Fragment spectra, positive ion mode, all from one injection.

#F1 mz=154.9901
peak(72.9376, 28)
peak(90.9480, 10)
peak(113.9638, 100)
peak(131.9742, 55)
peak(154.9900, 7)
Likely inorganic or metal-containing ion. Retention time: 7.7 min.

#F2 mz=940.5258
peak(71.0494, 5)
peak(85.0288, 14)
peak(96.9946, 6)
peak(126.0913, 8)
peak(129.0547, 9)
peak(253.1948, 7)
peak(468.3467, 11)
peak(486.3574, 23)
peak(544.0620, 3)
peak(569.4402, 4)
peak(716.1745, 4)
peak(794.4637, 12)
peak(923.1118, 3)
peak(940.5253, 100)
Tentative composition C48H78NO17+. Retention time: 8.0 min.
Peak assignments: 71.0494 C4H7O+ | 85.0288 C4H5O2+ | 126.0913 C7H12NO+ | 129.0547 C6H9O3+ | 253.1948 C19H25+ | 468.3467 C30H46NO3+ | 486.3574 C30H48NO4+ | 569.4402 C33H61O7+ | 794.4637 C39H70O16+• | 940.5253 C48H78NO17+ (precursor)

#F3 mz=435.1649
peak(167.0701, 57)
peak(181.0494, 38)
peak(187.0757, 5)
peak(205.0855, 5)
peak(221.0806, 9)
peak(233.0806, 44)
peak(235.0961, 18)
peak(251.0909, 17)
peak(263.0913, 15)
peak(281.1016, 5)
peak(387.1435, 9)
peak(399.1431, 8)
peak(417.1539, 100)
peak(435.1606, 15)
Tentatively Ciwujiatone, COc1cc(C(=O)C2COC(c3cc(OC)c(O)c(OC)c3)C2CO)cc(OC)c1O or a related isomer (C22H26O9, [M+H]+). Retention time: 7.9 min.
Peak assignments: 167.0701 C9H11O3+ | 181.0494 C9H9O4+ | 187.0757 C12H11O2+ | 205.0855 C12H13O3+ | 221.0806 C12H13O4+ | 233.0806 C13H13O4+ | 235.0961 C13H15O4+ | 251.0909 C13H15O5+ loss of C9H12O4 | 263.0913 C14H15O5+ loss of C8H12O4 | 281.1016 C14H17O6+ loss of C8H10O3 | 387.1435 C21H23O7+ loss of CH4O2 | 399.1431 C22H23O7+ loss of 2 H2O | 417.1539 C22H25O8+ loss of H2O | 435.1606 C22H27O9+ (precursor)
Candidates for C22H26O9 [M+H]+, with the chance of each: Ciwujiatone, COc1cc(C(=O)C2COC(c3cc(OC)c(O)c(OC)c3)C2CO)cc(OC)c1O 38% | COc1cc(C2OCC3C2COC3(O)c2cc(OC)c(O)c(OC)c2)cc(OC)c1O (in silico) 3% | other 59%

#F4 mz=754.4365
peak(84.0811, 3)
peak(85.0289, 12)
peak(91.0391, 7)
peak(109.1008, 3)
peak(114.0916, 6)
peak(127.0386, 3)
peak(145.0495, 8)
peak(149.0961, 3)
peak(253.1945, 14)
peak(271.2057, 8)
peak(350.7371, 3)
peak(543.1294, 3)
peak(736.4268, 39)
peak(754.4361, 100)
Tentative composition C39H64NO13+. Retention time: 7.6 min.
Peak assignments: 84.0811 C5H10N+ | 85.0289 C4H5O2+ | 91.0391 C3H7O3+ | 109.1008 C8H13+ | 114.0916 C6H12NO+ | 127.0386 C6H7O3+ | 145.0495 C6H9O4+ | 149.0961 C10H13O+ | 253.1945 C19H25+ | 271.2057 C19H27O+ | 736.4268 C39H62NO12+ loss of H2O | 754.4361 C39H64NO13+ (precursor)

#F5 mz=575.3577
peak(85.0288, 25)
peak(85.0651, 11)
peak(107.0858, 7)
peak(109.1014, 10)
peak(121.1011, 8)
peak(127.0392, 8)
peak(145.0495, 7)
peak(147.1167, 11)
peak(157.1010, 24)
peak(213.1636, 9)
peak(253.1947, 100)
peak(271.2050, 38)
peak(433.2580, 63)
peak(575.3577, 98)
Tentatively C=C1CCC2(OC1)OC1CC3C4CC=C5CC(OC6OC(CO)C(O)C(O)C6O)CCC5(C)C4CCC3(C)C1C2C or a related isomer (C33H50O8, [M+H]+). Retention time: 7.8 min.
Peak assignments: 85.0288 C4H5O2+ | 85.0651 C5H9O+ | 107.0858 C8H11+ | 109.1014 C8H13+ | 121.1011 C9H13+ | 127.0392 C6H7O3+ | 145.0495 C6H9O4+ | 147.1167 C11H15+ | 157.1010 C12H13+ | 213.1636 C16H21+ | 253.1947 C19H25+ | 271.2050 C19H27O+ | 433.2580 C25H37O6+ loss of C8H14O2 | 575.3577 C33H51O8+ (precursor)
Candidates for C33H50O8 [M+H]+, with the chance of each: C=C1CCC2(OC1)OC1CC3C4CC=C5CC(OC6OC(CO)C(O)C(O)C6O)CCC5(C)C4CCC3(C)C1C2C 18% | other 82%

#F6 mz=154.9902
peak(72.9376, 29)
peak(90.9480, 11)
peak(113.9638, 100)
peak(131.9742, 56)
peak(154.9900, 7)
Likely inorganic or metal-containing ion. Retention time: 8.0 min.

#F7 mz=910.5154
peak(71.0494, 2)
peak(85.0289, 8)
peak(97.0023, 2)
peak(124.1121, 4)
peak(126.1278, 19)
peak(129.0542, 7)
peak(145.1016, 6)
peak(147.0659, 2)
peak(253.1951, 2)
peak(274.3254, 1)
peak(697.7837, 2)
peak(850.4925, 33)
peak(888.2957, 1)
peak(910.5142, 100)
Tentative composition C47H76NO16+. Retention time: 8.1 min.
Peak assignments: 71.0494 C4H7O+ | 85.0289 C4H5O2+ | 124.1121 C8H14N+ | 126.1278 C8H16N+ | 129.0542 C6H9O3+ | 145.1016 C11H13+ | 147.0659 C6H11O4+ | 253.1951 C19H25+ | 850.4925 C45H72NO14+ loss of C2H4O2 | 910.5142 C47H76NO16+ (precursor)
Candidates for C47H75NO16 [M+H]+, with the chance of each: CC(=O)OC1CC(C)CN2C3CC4C5CC=C6CC(OC7OC(CO)C(OC8OC(C)C(O)C(O)C8O)C(O)C7OC7OC(C)C(O)C(O)C7O)CCC6(C)C5CCC4(C)C3C(C)C12 21% | CC(=O)OC1CC2C3CC=C4CC(OC5OC(CO)C(OC6OC(C)C(O)C(O)C6O)C(O)C5OC5OC(C)C(O)C(O)C5O)CCC4(C)C3CCC2(C)C1C(C)C1=NCC(C)CC1 (in silico) 4% | other 75%

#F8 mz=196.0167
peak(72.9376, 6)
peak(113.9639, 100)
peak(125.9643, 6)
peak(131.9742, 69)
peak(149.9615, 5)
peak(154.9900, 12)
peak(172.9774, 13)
Likely inorganic or metal-containing ion. Retention time: 7.5 min.

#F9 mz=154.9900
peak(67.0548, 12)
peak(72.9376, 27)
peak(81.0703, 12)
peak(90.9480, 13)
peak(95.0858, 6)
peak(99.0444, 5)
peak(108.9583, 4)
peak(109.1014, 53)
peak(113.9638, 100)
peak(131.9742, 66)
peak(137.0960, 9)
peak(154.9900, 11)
Probably not a sample metabolite as such: iron adduct ion, FeC4H7N2O+. Retention time: 8.4 min.

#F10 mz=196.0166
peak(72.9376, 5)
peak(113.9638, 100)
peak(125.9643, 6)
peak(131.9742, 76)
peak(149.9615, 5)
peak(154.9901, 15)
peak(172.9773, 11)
Likely inorganic or metal-containing ion. Retention time: 8.6 min.

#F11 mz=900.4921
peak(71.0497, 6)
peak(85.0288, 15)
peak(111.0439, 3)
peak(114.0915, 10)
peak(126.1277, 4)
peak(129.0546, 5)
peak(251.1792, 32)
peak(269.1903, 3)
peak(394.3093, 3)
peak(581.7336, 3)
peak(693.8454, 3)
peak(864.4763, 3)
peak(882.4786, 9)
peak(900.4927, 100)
Tentative composition C45H74NO17+. A better scan would help confirm this. Retention time: 7.7 min.
Peak assignments: 71.0497 C4H7O+ | 85.0288 C4H5O2+ | 111.0439 C6H7O2+ | 114.0915 C6H12NO+ | 126.1277 C8H16N+ | 129.0546 C6H9O3+ | 251.1792 C19H23+ | 269.1903 C19H25O+ | 864.4763 C45H70NO15+ loss of 2 H2O | 900.4927 C45H74NO17+ (precursor)

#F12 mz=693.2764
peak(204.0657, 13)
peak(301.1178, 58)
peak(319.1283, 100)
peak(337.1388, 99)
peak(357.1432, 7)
Tentative composition C35H41N4O11+. Class: Tetrapyrroles and derivatives. Retention time: 7.6 min.
Peak assignments: 204.0657 C11H10NO3+ | 301.1178 C16H17N2O4+ | 319.1283 C16H19N2O5+ | 337.1388 C16H21N2O6+

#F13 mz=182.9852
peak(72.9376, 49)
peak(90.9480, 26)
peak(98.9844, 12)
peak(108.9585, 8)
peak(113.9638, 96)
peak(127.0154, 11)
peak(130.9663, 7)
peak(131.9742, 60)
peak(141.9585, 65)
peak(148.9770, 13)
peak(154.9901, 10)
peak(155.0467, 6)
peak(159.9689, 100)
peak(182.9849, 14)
Likely inorganic or metal-containing ion. Retention time: 8.0 min.

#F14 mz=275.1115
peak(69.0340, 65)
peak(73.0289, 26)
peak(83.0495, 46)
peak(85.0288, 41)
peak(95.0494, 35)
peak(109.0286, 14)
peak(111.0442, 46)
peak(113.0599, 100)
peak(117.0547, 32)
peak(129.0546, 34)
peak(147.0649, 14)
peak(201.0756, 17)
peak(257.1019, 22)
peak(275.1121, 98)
Tentative composition C12H19O7+. Retention time: 8.4 min.
Peak assignments: 69.0340 C4H5O+ | 73.0289 C3H5O2+ | 83.0495 C5H7O+ loss of C7H12O6 | 85.0288 C4H5O2+ loss of C8H14O5 | 95.0494 C6H7O+ loss of C6H12O6 | 109.0286 C6H5O2+ loss of C6H14O5 | 111.0442 C6H7O2+ loss of C6H12O5 | 113.0599 C6H9O2+ loss of C6H10O5 | 117.0547 C5H9O3+ loss of C7H10O4 | 129.0546 C6H9O3+ loss of C6H10O4 | 147.0649 C6H11O4+ loss of C6H8O3 | 201.0756 C9H13O5+ loss of C3H6O2 | 257.1019 C12H17O6+ loss of H2O | 275.1121 C12H19O7+ (precursor)

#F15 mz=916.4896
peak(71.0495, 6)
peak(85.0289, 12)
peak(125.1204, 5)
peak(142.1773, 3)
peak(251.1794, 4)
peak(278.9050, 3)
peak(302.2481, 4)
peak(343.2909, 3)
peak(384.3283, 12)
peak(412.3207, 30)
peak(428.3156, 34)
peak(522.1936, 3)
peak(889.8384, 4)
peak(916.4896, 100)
By mass alone: 85.0289 C4H5O2+, 71.0495 C4H7O+. No confident formula. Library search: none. Retention time: 8.0 min.

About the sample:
Species: Solanum pseudoquina
Acquired on: Q Exactive Plus
Preparation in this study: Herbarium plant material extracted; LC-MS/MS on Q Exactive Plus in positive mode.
Method: positive mode, Q Exactive Plus
Material: herbarium plant specimen
Study: RFA Herbarium Solanum samples 2018
Accession: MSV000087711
